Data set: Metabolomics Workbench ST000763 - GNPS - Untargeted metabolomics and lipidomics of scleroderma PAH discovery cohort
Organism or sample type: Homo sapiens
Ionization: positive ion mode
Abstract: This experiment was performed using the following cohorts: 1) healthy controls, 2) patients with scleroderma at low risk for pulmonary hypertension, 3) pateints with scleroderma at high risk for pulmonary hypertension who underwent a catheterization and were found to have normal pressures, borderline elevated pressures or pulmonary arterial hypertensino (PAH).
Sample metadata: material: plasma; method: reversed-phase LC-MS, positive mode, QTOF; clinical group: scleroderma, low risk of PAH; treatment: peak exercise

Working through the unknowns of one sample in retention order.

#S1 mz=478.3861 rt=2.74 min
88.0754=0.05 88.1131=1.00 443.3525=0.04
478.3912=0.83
Tentative composition C29H52NO4+. This scan alone may not settle the call. (p = 0.79).
Assigned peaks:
- 88.0754 C4H10NO+
- 88.1131 C5H14N+
- 443.3525 C29H47O3+ (loss of H2O + NH3)
- 478.3912 C29H52NO4+ precursor

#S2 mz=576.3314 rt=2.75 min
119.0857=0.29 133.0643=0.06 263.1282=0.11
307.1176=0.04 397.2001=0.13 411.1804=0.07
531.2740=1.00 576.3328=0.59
Precursor loses C2H7N to 531.2740. Ranked ion formulas (unconfirmed): C35H46NO6+ (92% of fragment height); C28H51NO9P+ (96% of fragment height). Under C35H46NO6+: peaks explained: 531.2740 C33H39O6+, 411.1804 C24H27O6+, 397.2001 C24H29O5+, 307.1176 C16H19O6+, 263.1282 C15H19O4+, 133.0643 C9H9O+, 119.0857 C9H11+.

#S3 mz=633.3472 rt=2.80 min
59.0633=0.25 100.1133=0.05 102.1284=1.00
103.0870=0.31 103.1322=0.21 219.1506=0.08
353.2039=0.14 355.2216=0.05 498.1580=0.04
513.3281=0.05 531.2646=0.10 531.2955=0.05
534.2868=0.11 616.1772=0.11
Small ions: 103.0870 C4H11N2O+, 102.1284 C6H16N+.

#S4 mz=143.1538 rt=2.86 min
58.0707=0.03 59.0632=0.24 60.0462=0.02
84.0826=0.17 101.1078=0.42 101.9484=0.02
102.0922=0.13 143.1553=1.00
C8H19N2+; most likely C8H18N2 as [M+H]+. No structure assigned.

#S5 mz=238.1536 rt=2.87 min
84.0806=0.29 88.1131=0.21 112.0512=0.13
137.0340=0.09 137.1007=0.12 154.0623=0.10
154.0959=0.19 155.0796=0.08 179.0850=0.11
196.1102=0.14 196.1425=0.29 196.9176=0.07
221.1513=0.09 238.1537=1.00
Precursor loses C2H2O to 196.1425. Small ions: 88.1131 C5H14N+, 84.0806 C5H10N+.

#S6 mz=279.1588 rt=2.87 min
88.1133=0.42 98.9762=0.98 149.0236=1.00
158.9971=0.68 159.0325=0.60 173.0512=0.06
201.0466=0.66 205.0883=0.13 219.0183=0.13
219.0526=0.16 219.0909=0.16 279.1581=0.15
Probably not a sample metabolite as such: calcium adduct ion, CaC10H27N2O4+. (p = 0.73)

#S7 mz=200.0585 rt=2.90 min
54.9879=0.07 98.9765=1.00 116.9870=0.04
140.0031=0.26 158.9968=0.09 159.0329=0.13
Probably not a sample metabolite as such: calcium adduct ion, CaC7H14NO3+. (p = 0.58)

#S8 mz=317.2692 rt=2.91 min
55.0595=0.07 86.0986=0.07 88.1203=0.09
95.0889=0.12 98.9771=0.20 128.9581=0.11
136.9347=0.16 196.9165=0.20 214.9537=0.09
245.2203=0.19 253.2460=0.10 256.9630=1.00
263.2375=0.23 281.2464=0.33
Tentative composition C18H37O4+.

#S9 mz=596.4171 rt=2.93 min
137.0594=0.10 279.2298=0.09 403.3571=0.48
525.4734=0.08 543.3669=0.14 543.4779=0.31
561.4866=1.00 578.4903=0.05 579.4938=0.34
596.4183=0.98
Tentative composition C33H58NO8+. This scan alone may not settle the call.

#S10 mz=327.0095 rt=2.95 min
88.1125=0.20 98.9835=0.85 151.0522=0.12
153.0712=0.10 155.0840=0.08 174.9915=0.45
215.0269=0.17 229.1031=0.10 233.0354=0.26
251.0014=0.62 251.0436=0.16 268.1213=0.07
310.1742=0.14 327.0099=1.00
C9H19Cl3O4P+; most likely C9H18Cl3O4P as [M+H]+. No structure assigned.

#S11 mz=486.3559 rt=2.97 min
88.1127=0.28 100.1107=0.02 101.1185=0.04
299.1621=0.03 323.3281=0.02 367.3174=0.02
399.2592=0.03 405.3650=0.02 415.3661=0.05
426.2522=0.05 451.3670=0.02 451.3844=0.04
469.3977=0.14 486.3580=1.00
Tentative composition C28H49NNaO4+. Another ion of the same compound would help confirm this.

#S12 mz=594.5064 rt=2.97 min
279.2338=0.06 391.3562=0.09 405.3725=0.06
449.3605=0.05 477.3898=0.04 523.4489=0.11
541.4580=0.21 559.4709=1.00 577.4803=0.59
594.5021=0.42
Precursor loses NH3 to 577.4803, H2O + NH3 to 559.4709. Ranked ion formulas (unconfirmed): C34H69NNaO5+ (80% of fragment height).

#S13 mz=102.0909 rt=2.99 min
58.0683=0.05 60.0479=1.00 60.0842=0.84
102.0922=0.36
Tentative composition C5H12NO+.

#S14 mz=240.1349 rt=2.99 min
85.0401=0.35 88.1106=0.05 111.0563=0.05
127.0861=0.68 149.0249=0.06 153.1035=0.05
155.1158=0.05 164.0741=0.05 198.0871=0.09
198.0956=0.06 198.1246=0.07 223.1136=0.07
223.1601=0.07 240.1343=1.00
Precursor loses C2H2O to 198.1246. Small ions: 111.0563 C5H7N2O+, 85.0401 C3H5N2O+.

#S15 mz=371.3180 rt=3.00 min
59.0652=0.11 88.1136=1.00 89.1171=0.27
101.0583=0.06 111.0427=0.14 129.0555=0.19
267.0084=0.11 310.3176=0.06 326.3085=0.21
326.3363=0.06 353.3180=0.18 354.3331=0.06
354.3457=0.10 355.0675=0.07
Reads as siloxane background ion. This scan alone may not settle the call. (p = 0.93)

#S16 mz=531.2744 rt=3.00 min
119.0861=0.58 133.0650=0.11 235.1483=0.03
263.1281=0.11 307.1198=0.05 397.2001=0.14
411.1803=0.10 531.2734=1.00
Ranked ion formulas (unconfirmed): C33H39O6+ (87% of fragment height). Under C33H39O6+: peaks explained: 411.1803 C24H27O6+, 397.2001 C24H29O5+, 307.1198 C16H19O6+, 263.1281 C15H19O4+, 235.1483 C18H19+, 133.0650 C9H9O+, 119.0861 C9H11+.

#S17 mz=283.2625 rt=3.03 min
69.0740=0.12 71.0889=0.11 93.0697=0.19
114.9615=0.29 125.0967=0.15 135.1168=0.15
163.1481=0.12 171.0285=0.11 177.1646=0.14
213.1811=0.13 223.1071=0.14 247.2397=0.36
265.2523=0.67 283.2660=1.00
Precursor loses H2O to 265.2523. Small ions: 125.0967 C8H13O+.

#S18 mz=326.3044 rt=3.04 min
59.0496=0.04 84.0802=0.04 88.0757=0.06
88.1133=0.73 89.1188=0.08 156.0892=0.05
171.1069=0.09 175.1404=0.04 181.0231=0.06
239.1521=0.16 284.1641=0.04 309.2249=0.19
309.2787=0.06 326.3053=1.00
The ion is C20H40NO2+.

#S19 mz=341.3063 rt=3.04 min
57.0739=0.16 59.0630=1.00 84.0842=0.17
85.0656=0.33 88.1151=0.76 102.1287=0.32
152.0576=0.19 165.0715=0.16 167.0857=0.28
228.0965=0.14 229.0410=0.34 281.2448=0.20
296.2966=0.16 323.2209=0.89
Small ions: 102.1287 C6H16N+, 85.0656 C5H9O+.

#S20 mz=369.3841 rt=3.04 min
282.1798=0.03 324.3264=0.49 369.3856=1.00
Precursor loses C2H7N to 324.3264. Ranked ion formulas (unconfirmed): C23H49N2O+ (36% of fragment height).

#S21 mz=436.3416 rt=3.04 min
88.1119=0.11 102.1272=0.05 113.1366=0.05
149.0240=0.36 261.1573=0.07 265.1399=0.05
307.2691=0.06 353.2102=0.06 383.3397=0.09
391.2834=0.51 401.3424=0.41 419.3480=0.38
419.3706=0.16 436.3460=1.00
Precursor loses C2H7N to 391.2834. Small ions: 102.1272 C6H16N+, 88.1119 C5H14N+.

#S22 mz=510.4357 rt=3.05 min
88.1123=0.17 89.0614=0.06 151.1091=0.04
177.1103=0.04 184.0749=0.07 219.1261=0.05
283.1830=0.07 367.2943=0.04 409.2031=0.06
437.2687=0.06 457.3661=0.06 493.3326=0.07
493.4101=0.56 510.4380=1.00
The ion is C27H60NO7+. Class: Organooxygen compounds. This scan alone may not settle the call. (p = 0.96).
Assigned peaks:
- 493.4101 C27H57O7+ (loss of NH3)
- 510.4380 C27H60NO7+ precursor

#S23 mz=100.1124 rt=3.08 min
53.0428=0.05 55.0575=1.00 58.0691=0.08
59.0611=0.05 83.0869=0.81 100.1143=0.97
Precursor loses NH3 to 83.0869.

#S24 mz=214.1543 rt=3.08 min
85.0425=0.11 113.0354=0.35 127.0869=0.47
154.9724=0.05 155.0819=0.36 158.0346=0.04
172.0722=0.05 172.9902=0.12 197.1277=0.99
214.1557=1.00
Tentative composition C10H20N3O2+. This scan alone may not settle the call.

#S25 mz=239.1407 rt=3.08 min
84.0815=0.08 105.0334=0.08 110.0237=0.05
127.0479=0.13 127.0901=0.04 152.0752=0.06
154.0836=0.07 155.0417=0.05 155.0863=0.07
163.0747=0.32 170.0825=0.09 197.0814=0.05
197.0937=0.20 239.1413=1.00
Precursor loses C3H6 to 197.0937. Small ions: 110.0237 C5H4NO2+, 84.0815 C5H10N+.

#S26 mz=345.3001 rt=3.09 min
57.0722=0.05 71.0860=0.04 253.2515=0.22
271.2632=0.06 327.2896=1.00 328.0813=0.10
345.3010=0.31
A weak lead: MG 17:0, C20H40O4, [M+H]+. (p = 0.62).
Assigned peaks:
- 71.0860 C5H11+
- 271.2632 C17H35O2+ (loss of C3H6O2)
- 327.2896 C20H39O3+ (loss of H2O)
- 345.3010 C20H41O4+ precursor

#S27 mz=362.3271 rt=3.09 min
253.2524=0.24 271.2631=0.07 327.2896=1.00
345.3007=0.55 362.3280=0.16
Likely the lipid MG 17:0 (C20H40O4, [M+NH4]+). (p = 0.83).
Assigned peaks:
- 253.2524 C17H33O+ (loss of C3H11NO3)
- 271.2631 C17H35O2+ (loss of C3H9NO2)
- 327.2896 C20H39O3+ (loss of H2O + NH3)
- 345.3007 C20H41O4+ (loss of NH3)
- 362.3280 C20H44NO4+ precursor

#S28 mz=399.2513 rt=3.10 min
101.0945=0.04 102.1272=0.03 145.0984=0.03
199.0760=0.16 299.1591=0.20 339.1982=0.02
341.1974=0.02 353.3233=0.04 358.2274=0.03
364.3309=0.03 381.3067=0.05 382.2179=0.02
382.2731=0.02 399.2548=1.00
Small ions: 102.1272 C6H16N+.

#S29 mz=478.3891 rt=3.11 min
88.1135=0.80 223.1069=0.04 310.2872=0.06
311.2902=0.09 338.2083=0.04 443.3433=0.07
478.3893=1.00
The ion is C29H52NO4+. This scan alone may not settle the call.
